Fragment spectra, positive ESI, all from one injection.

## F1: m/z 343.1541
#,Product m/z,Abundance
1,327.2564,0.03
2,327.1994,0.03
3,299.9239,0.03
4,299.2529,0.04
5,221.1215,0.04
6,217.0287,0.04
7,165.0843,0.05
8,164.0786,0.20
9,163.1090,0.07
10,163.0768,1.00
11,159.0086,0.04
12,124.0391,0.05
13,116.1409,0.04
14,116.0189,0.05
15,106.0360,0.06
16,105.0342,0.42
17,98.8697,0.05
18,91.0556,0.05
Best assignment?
Ion formula C20H23O5+; adduct and structure open. This scan alone may not settle the call. Retention time: 6.3 min.

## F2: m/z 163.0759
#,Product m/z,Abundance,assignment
1,163.0760,1.00,C10H11O2+ precursor
2,146.0556,0.20,
3,143.9942,0.21,
4,105.0340,0.73,C7H5O+ (loss of C3H6O)
Identity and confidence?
Ion C10H11O2+, likely [M+H]+ of C10H10O2; structure open. Retention time: 6.3 min.
Possible structures for C10H10O2 [M+H]+ (probability): Benzoylacetone, CC(=O)CC(=O)c1ccccc1, p=30%; Allyl benzoate, C=CCOC(=O)c1ccccc1, p=11%; 1-(7-methoxycyclohepta-1,3,4,6-tetraen-1-yl)ethanone, COC1=CC=C=CC=C1C(C)=O, p=6%; none of these, p=53%

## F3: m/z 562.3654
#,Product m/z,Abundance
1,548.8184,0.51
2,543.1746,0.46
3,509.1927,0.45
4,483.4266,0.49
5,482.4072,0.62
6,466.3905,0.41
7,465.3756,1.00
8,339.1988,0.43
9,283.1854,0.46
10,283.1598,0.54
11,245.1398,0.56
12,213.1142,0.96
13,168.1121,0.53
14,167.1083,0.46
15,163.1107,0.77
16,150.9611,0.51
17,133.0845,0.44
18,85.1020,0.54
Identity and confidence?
Neutral losses: SO3 to 482.4072. Fragments with one fitting formula: 85.1020 C6H13+. Retention time: 6.3 min.

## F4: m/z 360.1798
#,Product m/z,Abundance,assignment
1,344.1516,0.03,
2,324.3568,0.02,
3,165.0866,0.02,
4,164.0788,0.18,
5,164.0182,0.03,
6,163.0754,1.00,C10H11O2+ (loss of C10H15NO3)
7,136.8521,0.03,
8,123.0425,0.02,
9,118.9686,0.02,
10,114.0508,0.02,
11,106.0351,0.03,
12,105.0336,0.16,C7H5O+
13,79.0445,0.03,
What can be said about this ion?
Tentatively Di(propylene glycol) dibenzoate, CC(COCC(C)OC(=O)c1ccccc1)OC(=O)c1ccccc1 (C20H22O5, [M+NH4]+). Likely class: Benzene and substituted derivatives. Retention time: 6.3 min.
Possible structures for C20H22O5 [M+NH4]+ (probability): Di(propylene glycol) dibenzoate, CC(COCC(C)OC(=O)c1ccccc1)OC(=O)c1ccccc1, p=61%; 2-(2-benzoyloxypropoxy)propyl benzoate, CC(COC(=O)c1ccccc1)OCC(C)OC(=O)c1ccccc1, p=14%; 2-(1-benzoyloxypropan-2-yloxy)propyl benzoate, CC(COC(=O)c1ccccc1)OC(C)COC(=O)c1ccccc1, p=6%; 3-(3-benzoyloxypropoxy)propyl benzoate, O=C(OCCCOCCCOC(=O)c1ccccc1)c1ccccc1, p=4%; none of these, p=15%

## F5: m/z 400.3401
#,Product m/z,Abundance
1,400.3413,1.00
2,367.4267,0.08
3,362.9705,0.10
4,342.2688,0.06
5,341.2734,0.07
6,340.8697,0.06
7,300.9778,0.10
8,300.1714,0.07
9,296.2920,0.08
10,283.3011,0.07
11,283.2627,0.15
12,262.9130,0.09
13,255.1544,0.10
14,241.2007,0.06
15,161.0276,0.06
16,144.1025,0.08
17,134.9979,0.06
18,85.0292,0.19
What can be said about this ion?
Tentative composition C23H46NO4+. This scan alone may not settle the call. Retention time: 6.4 min.

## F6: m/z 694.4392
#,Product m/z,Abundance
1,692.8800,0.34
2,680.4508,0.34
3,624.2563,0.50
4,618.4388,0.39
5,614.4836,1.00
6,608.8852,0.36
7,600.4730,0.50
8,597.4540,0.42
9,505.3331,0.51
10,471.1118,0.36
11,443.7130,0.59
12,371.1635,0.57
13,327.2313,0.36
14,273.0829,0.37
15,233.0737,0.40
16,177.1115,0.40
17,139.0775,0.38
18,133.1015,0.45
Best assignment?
Neutral losses: SO3 to 614.4836. Fragments with one fitting formula: 133.1015 C10H13+. Retention time: 6.5 min.

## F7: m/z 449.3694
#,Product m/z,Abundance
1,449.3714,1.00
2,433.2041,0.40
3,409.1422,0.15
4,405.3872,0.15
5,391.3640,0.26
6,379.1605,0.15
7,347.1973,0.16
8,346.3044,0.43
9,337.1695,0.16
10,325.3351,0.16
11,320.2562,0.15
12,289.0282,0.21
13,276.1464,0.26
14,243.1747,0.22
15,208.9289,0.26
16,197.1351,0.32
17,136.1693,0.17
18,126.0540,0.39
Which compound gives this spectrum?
Tentative composition C25H50N2NaO3+. This scan alone may not settle the call. Some main peaks are unassigned, so the spectrum may be mixed. Retention time: 6.6 min.

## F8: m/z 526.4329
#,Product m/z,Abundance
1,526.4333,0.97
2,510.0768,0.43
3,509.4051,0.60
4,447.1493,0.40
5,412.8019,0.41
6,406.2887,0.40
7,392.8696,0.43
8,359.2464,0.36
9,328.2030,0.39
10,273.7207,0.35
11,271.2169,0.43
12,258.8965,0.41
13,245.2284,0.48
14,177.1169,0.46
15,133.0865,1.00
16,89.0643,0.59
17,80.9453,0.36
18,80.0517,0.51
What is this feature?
Tentative composition C27H60NO8+. This scan alone may not settle the call. Some main peaks are unassigned, so the spectrum may be mixed. Retention time: 6.8 min.

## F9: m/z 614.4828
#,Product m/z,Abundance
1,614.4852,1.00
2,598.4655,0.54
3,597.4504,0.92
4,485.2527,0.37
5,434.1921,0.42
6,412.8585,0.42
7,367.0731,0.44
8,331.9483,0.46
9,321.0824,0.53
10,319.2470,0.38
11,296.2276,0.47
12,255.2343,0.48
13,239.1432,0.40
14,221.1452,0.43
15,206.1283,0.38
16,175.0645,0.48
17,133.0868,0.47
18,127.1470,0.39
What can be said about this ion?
Ion formula C31H68NO10+; adduct and structure open. This scan alone may not settle the call. Some main peaks are unassigned, so the spectrum may be mixed. Retention time: 6.8 min.

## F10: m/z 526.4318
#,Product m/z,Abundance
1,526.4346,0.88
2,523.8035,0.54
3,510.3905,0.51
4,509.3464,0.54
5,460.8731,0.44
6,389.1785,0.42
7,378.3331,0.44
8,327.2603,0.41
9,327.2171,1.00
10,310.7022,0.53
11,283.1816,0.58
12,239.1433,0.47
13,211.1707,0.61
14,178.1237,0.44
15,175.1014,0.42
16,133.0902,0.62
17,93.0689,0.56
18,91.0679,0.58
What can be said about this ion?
Tentative composition C27H60NO8+. This scan alone may not settle the call. Some main peaks are unassigned, so the spectrum may be mixed. Retention time: 6.8 min.

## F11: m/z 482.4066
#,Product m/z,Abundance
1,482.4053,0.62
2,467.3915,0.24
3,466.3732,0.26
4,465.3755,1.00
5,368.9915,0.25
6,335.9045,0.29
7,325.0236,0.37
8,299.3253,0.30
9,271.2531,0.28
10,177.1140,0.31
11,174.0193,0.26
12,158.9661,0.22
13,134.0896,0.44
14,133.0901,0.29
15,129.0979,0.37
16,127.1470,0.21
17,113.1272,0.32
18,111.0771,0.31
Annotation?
Ion formula C25H56NO7+; adduct and structure open. This scan alone may not settle the call. Some main peaks are unassigned, so the spectrum may be mixed. Retention time: 6.8 min.

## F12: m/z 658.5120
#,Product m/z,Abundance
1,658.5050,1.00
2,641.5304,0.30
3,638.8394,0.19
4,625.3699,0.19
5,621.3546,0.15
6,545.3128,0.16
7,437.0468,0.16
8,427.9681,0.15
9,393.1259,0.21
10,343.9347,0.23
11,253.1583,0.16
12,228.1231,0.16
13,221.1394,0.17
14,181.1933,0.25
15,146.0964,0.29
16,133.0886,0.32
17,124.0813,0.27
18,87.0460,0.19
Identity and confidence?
Tentative composition C33H72NO11+. This scan alone may not settle the call. Retention time: 6.8 min.

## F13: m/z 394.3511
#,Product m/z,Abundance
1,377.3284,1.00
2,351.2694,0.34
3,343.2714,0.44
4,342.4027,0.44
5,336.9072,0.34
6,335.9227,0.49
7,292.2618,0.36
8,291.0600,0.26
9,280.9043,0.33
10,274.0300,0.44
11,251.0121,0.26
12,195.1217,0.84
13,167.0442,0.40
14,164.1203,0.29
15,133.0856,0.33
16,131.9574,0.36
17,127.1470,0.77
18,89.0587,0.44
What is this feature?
Ion formula C21H48NO5+; adduct and structure open. This scan alone may not settle the call. Retention time: 6.8 min.

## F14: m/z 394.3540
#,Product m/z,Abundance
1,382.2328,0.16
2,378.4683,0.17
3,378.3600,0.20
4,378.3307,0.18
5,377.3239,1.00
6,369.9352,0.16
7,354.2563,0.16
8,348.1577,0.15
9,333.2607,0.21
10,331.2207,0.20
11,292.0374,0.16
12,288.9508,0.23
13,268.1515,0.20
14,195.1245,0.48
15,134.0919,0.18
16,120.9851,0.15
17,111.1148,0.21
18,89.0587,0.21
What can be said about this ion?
Ion formula C21H48NO5+; adduct and structure open. This scan alone may not settle the call. Some main peaks are unassigned, so the spectrum may be mixed. Retention time: 6.8 min.

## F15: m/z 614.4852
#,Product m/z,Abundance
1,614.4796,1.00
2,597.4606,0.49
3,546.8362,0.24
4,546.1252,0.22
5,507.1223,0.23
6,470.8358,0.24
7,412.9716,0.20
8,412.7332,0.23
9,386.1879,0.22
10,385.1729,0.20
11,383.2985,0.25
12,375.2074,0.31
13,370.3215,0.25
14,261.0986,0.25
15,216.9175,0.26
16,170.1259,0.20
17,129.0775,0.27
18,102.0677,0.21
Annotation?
Ion formula C31H68NO10+; adduct and structure open. This scan alone may not settle the call. Some main peaks are unassigned, so the spectrum may be mixed. Retention time: 6.8 min.

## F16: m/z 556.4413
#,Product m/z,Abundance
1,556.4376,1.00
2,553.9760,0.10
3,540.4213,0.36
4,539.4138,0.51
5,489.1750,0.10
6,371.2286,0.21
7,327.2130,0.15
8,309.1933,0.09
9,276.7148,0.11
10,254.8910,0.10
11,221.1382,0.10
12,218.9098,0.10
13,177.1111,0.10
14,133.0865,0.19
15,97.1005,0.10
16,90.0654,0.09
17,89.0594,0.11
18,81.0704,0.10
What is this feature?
Ion C28H62NO9+, likely [M+NH4]+ of C28H58O9; structure open. Retention time: 6.9 min.

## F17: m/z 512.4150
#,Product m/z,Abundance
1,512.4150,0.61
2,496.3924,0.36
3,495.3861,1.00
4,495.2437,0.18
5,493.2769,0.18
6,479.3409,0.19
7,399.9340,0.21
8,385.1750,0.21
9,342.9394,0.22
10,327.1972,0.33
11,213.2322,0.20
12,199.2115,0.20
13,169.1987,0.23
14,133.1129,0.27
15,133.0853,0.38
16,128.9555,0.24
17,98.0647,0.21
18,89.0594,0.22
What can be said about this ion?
Tentative composition C26H58NO8+. This scan alone may not settle the call. Some main peaks are unassigned, so the spectrum may be mixed. Retention time: 6.9 min.

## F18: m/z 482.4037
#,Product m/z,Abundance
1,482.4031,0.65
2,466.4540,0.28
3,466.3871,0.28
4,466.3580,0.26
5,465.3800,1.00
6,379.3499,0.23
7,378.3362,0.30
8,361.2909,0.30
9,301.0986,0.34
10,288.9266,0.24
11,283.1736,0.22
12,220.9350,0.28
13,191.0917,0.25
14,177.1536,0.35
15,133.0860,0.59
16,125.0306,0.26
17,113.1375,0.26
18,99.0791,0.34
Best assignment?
Tentative composition C25H56NO7+. This scan alone may not settle the call. Retention time: 6.9 min.

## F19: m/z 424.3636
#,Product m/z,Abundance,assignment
1,424.3631,0.25,C22H50NO6+ precursor
2,409.4395,0.11,
3,409.3336,0.19,
4,408.3372,0.23,
5,407.3377,1.00,C22H47O6+ (loss of NH3)
6,385.1917,0.11,
7,356.1327,0.11,
8,301.2676,0.10,
9,257.2418,0.15,
10,239.1509,0.11,C10H23O6+ (loss of C12H27N)
11,195.1216,0.11,C8H19O5+
12,178.1127,0.15,
13,169.2193,0.10,
14,158.9557,0.11,
15,151.0952,0.11,C6H15O4+
16,133.0863,0.31,
17,117.0896,0.09,C6H13O2+
18,89.0592,0.30,
What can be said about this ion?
[M+NH4]+ of C22H46O6; probably Laureth-5, CCCCCCCCCCCCOCCOCCOCCOCCOCCO or a near isomer. Retention time: 6.9 min.
Possible structures for C22H46O6 [M+NH4]+ (probability): Laureth-5, CCCCCCCCCCCCOCCOCCOCCOCCOCCO, p=79%; none of these, p=21%

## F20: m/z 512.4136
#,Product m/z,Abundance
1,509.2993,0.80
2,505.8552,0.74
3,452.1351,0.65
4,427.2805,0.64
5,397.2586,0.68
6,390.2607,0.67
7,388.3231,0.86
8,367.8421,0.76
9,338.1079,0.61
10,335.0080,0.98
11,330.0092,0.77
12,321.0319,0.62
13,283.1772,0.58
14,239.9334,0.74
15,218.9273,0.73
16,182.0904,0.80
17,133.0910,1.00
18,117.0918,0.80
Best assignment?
Tentative composition C26H58NO8+. This scan alone may not settle the call. Some main peaks are unassigned, so the spectrum may be mixed. Retention time: 6.9 min.

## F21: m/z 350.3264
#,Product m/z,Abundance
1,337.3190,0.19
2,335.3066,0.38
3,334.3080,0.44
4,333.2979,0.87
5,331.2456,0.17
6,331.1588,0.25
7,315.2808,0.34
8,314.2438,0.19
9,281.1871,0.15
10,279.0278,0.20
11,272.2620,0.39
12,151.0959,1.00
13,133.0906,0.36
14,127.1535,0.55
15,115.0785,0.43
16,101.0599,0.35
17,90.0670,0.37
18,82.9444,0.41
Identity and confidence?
Tentatively 2-[2-(2-tridecoxyethoxy)ethoxy]ethanol, CCCCCCCCCCCCCOCCOCCOCCO or a related isomer (C19H40O4, [M+NH4]+). Some main peaks are unassigned, so the spectrum may be mixed. Retention time: 6.9 min.

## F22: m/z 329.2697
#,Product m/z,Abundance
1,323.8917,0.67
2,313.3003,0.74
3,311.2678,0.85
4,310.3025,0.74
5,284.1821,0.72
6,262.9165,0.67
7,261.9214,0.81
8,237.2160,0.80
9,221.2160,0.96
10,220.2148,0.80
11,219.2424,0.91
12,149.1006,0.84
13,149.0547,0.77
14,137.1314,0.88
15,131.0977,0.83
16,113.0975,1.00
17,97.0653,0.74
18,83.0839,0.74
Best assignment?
Ion formula C19H37O4+; adduct and structure open. This scan alone may not settle the call. Some main peaks are unassigned, so the spectrum may be mixed. Retention time: 7.0 min.

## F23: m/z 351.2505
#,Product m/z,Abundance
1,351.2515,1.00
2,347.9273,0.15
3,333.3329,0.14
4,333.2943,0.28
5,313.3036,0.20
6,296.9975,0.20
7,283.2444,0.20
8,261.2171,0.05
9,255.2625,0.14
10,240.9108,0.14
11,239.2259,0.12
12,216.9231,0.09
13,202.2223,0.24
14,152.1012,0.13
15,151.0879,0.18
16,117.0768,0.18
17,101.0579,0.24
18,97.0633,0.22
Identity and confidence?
Tentative composition C19H36NaO4+. Another ion of the same compound would help confirm this. Some main peaks are unassigned, so the spectrum may be mixed. Retention time: 7.0 min.

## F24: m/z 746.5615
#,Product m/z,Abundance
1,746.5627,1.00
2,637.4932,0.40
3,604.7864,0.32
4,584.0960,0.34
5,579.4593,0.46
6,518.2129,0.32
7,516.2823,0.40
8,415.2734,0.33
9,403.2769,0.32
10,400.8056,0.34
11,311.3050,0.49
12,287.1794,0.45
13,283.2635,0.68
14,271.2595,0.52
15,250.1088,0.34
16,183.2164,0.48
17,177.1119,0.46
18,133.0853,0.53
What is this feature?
Ion formula C37H80NO13+; adduct and structure open. This scan alone may not settle the call. Some main peaks are unassigned, so the spectrum may be mixed. Retention time: 7.1 min.

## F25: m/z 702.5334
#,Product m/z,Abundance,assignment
1,702.5349,1.00,C35H76NO12+ precursor
2,695.4830,0.13,
3,686.5059,0.17,C34H72NO12+ (loss of CH4)
4,573.9453,0.11,
5,516.7702,0.12,
6,389.2214,0.12,
7,355.2484,0.09,C20H35O5+
8,315.2563,0.10,
9,234.0763,0.12,C12H12NO4+
10,221.1363,0.12,C10H21O5+
11,212.1278,0.10,C11H18NO3+
12,177.0560,0.10,C10H9O3+
13,175.1039,0.13,
14,141.1647,0.14,C10H21+
15,133.0865,0.19,C6H13O3+
16,117.0876,0.14,
17,97.1006,0.12,C7H13+
18,87.0440,0.12,C4H7O2+
Best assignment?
Tentative composition C35H76NO12+. This scan alone may not settle the call. Retention time: 7.1 min.

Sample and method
Source: Homo sapiens
MS platform: maXis
Run details: treatment: personal products before study; method: C18 positive ESI, maXis Q-TOF; clinical group: healthy; time: week 0.5; material: skin swab, Armpit
Data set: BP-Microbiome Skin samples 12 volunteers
